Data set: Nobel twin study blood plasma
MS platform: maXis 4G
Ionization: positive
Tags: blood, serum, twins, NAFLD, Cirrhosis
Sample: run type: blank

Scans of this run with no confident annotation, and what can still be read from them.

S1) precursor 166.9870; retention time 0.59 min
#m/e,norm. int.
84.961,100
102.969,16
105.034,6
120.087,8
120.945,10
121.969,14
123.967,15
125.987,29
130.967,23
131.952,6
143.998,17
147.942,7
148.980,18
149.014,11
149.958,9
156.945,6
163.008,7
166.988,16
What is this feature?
Reads as inorganic or metal-containing ion. Estimated probability 0.80.

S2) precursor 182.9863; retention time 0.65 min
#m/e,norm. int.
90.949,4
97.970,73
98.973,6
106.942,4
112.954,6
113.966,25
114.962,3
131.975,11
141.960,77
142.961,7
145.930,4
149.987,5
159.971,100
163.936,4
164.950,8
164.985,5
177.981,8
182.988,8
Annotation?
Reads as inorganic or metal-containing ion. Estimated probability 0.80.

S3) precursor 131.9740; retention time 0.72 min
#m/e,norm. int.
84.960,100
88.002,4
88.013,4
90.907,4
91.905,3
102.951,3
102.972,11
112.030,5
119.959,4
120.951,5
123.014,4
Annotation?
Reads as inorganic or metal-containing ion. Estimated probability 0.65.
